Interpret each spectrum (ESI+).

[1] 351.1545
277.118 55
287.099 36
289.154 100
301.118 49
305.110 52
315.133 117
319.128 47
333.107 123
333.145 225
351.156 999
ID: Likely formula C17H22N2O6 ([M+H]+, ion C17H23N2O6+). (p = 0.76). RT 136 s.
Fragment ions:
  277.118 C14H17N2O4+ (C3H6O2 lost)
  289.154 C16H21N2O3+ (CH2O3 lost)
  301.118 C16H17N2O4+ (CH6O2 lost)
  315.133 C17H19N2O4+ (2 H2O lost)
  319.128 C16H19N2O5+ (CH4O lost)
  333.145 C17H21N2O5+ (H2O lost)
  351.156 precursor

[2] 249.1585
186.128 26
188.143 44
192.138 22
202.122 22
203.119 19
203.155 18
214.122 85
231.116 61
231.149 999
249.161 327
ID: Likely formula C14H20N2O2 ([M+H]+, ion C14H21N2O2+). (p = 0.73). RT 136 s.
Fragment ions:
  188.143 C13H18N+ (CH3NO2 lost)
  214.122 C14H16NO+ (H2O + NH3 lost)
  231.149 C14H19N2O+ (H2O lost)
  249.161 precursor

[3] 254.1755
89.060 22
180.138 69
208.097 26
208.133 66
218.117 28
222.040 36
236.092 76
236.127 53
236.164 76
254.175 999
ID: The ion is C14H24NO3+. (p = 0.99). RT 137 s.
Fragment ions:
  180.138 C11H18NO+ (C3H6O2 lost)
  208.133 C12H18NO2+ (C2H6O lost)
  236.164 C14H22NO2+ (H2O lost)
  254.175 precursor

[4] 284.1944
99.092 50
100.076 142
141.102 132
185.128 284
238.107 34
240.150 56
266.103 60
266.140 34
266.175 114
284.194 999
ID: Fragments with one fitting formula: 100.076 C5H10NO+, 99.092 C5H11N2+. No confident formula. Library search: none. RT 139 s.

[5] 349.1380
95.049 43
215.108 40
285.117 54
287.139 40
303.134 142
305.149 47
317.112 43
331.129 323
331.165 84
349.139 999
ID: Ion formula probably C17H21N2O6+. This scan alone may not settle the call. (p = 0.88). RT 139 s.
Fragment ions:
  95.049 C6H7O+
  215.108 C14H15O2+
  287.139 C16H19N2O3+ (CH2O3 lost)
  303.134 C16H19N2O4+ (CH2O2 lost)
  305.149 C16H21N2O4+ (CO2 lost)
  317.112 C16H17N2O5+ (CH4O lost)
  331.129 C17H19N2O5+ (H2O lost)
  349.139 precursor

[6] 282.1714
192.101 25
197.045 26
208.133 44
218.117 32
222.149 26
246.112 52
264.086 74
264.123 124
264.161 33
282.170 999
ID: Likely formula C15H23NO4 ([M+H]+, ion C15H24NO4+). RT 141 s.

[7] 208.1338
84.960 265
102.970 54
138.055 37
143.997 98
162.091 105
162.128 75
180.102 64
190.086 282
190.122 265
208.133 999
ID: Ion formula probably C12H18NO2+. RT 141 s.

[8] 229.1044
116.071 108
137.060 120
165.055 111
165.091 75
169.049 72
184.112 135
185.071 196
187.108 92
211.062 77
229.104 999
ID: No confident formula. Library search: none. RT 142 s.

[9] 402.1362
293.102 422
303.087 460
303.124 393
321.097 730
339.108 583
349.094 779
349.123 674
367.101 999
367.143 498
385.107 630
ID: Reads as metal adduct ion. (p = 0.60). RT 142 s.

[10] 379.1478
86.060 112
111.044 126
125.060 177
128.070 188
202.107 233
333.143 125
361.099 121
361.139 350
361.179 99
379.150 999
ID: Ion formula probably C18H23N2O7+. This scan alone may not settle the call. (p = 0.78). RT 143 s.
Fragment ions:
  86.060 C4H8NO+
  111.044 C6H7O2+
  125.060 C7H9O2+
  128.070 C6H10NO2+
  202.107 C9H16NO4+
  361.139 C18H21N2O6+ (H2O lost)
  379.150 precursor

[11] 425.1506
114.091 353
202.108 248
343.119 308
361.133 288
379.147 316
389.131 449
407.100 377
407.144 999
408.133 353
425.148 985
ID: Fragments with one fitting formula: 114.091 C6H12NO+. No confident formula. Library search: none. RT 143 s.

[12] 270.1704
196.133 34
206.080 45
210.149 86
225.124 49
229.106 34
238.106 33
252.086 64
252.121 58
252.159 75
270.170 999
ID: Ion formula probably C14H24NO4+. This scan alone may not settle the call. (p = 0.68). RT 144 s.
Fragment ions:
  196.133 C11H18NO2+ (C3H6O2 lost)
  210.149 C12H20NO2+ (C2H4O2 lost)
  252.159 C14H22NO3+ (H2O lost)
  270.170 precursor

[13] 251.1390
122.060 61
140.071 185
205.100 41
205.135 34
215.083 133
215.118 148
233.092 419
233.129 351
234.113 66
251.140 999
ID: Likely formula C13H18N2O3 ([M+H]+, ion C13H19N2O3+). (p = 0.77). RT 144 s.
Fragment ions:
  122.060 C7H8NO+
  140.071 C7H10NO2+
  215.118 C13H15N2O+ (2 H2O lost)
  233.129 C13H17N2O2+ (H2O lost)
  234.113 C13H16NO3+ (NH3 lost)
  251.140 precursor

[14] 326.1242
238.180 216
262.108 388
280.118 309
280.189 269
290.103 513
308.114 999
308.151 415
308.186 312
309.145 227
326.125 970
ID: Likely formula C15H19NO7 ([M+H]+, ion C15H20NO7+). (p = 0.89). RT 144 s.
Fragment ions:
  262.108 C14H16NO4+ (CH2O2 + H2O lost)
  280.118 C14H18NO5+ (CH2O2 lost)
  290.103 C15H16NO5+ (2 H2O lost)
  308.114 C15H18NO6+ (H2O lost)
  326.125 precursor

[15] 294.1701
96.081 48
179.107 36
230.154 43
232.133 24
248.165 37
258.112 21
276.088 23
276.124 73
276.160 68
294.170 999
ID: The ion is C16H24NO4+. (p = 1.00). RT 145 s.
Fragment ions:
  96.081 C6H10N+
  179.107 C11H15O2+
  230.154 C15H20NO+ (CH2O2 + H2O lost)
  232.133 C14H18NO2+ (C2H6O2 lost)
  248.165 C15H22NO2+ (CH2O2 lost)
  276.160 C16H22NO3+ (H2O lost)
  294.170 precursor

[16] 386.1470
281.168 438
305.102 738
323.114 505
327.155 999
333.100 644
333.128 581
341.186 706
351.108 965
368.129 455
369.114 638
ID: No confident formula. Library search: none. RT 148 s.

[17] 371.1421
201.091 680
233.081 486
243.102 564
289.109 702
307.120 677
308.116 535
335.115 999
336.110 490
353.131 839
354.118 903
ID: Reads as calcium adduct ion (CaC13H31O7S+). (p = 0.52). RT 148 s.

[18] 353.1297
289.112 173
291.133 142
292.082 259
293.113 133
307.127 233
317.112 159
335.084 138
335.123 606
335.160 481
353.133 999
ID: Reads as metal adduct ion. (p = 0.63). RT 149 s.

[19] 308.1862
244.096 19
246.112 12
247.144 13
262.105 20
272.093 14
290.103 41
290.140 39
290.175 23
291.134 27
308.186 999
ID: Ion formula probably C17H26NO4+. This scan alone may not settle the call. RT 150 s.

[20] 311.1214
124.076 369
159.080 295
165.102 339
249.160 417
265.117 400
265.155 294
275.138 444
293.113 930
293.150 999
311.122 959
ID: Fragments with one fitting formula: 165.102 C9H13N2O+. No confident formula. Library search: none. RT 152 s.

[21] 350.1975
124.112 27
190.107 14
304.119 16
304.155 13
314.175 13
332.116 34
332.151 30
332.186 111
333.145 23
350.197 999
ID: Losses from the precursor: H2O to 332.186, C2H6O to 304.155. Fragments with one fitting formula: 124.112 C8H14N+. No confident formula. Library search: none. RT 153 s.

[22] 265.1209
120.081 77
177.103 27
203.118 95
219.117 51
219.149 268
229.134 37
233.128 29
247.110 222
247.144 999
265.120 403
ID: Reads as calcium adduct ion (CaC10H22N2O2Na+). (p = 0.52). RT 154 s.

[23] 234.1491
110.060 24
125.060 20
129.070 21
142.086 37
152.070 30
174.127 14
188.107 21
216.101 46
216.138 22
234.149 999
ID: The ion is C14H20NO2+. (p = 0.99). RT 154 s.
Fragment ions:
  110.060 C6H8NO+
  125.060 C7H9O2+
  129.070 C10H9+
  142.086 C7H12NO2+ (C7H8 lost)
  152.070 C8H10NO2+ (C6H10 lost)
  174.127 C12H16N+ (C2H4O2 lost)
  188.107 C12H14NO+ (C2H6O lost)
  216.138 C14H18NO+ (H2O lost)
  234.149 precursor

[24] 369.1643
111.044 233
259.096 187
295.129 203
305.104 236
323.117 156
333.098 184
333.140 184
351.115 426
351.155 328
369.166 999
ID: Ion formula probably C17H25N2O7+. This ion alone may not settle the call. (p = 0.55). RT 154 s.
Fragment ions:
  111.044 C6H7O2+
  259.096 C15H15O4+
  295.129 C14H19N2O5+ (C3H6O2 lost)
  351.155 C17H23N2O6+ (H2O lost)
  369.166 precursor

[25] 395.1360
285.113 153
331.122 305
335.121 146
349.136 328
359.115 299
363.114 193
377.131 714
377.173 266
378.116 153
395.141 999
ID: Reads as calcium adduct ion (CaC13H29N3O6S+). (p = 0.57). RT 155 s.

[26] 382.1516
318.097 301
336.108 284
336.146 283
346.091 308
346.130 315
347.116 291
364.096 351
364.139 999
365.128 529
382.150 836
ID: Ion formula probably C18H24NO8+. This scan alone may not settle the call. (p = 0.65). RT 156 s.
Fragment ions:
  318.097 C16H16NO6+ (C2H8O2 lost)
  336.108 C16H18NO7+ (C2H6O lost)
  346.130 C18H20NO6+ (2 H2O lost)
  364.139 C18H22NO7+ (H2O lost)
  382.150 precursor

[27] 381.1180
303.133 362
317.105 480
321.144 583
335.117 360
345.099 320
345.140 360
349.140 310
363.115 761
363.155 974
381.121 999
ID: Ion formula probably C18H21O9+. This ion alone may not settle the call. RT 157 s.

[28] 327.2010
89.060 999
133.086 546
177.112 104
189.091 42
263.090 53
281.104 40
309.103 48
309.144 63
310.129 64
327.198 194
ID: [M+H]+ of C14H30O8; a weak lead is heptaethylene glycol, OCCOCCOCCOCCOCCOCCOCCO or something close to it. (p = 0.70). RT 158 s.
Fragment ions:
  89.060 C4H9O2+
  133.086 C6H13O3+
  177.112 C8H17O4+
  327.198 precursor
Structure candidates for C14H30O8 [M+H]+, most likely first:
  heptaethylene glycol, OCCOCCOCCOCCOCCOCCOCCO, p=14%
  none of these, p=86%

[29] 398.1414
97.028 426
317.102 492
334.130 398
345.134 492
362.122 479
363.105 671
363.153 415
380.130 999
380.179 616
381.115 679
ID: Reads as metal adduct ion. (p = 0.58). RT 159 s.

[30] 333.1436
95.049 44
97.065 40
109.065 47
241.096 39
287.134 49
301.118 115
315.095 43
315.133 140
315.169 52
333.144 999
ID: Ion formula probably C17H21N2O5+. This scan alone may not settle the call. (p = 0.59). RT 163 s.
Fragment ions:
  95.049 C6H7O+
  97.065 C6H9O+
  109.065 C7H9O+
  241.096 C14H13N2O2+ (C3H8O3 lost)
  301.118 C16H17N2O4+ (CH4O lost)
  315.133 C17H19N2O4+ (H2O lost)
  333.144 precursor

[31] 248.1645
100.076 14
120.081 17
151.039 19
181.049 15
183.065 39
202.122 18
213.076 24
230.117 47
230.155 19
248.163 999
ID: Ion formula probably C15H22NO2+. RT 165 s.

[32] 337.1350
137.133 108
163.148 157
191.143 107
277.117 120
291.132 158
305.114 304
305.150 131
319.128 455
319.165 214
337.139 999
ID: Fragments with one fitting formula: 137.133 C10H17+. No confident formula. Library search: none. RT 166 s.

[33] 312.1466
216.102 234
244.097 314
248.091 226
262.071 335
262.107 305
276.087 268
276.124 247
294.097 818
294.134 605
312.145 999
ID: No confident formula. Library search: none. RT 167 s.

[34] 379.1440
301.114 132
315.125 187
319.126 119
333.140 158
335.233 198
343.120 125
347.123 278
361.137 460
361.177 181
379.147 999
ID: No confident formula. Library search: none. RT 167 s.

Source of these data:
Source given for the study: environmental samples
Mass spectrometer: Q Exactive
Preparation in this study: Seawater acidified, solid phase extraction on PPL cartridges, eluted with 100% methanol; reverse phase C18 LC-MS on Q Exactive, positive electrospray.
Extract: solid phase extraction (PPL), methanol
Material: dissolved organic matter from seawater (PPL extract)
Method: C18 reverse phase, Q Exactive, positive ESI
Title: Lab ETNP 2017 and 2018
Accession: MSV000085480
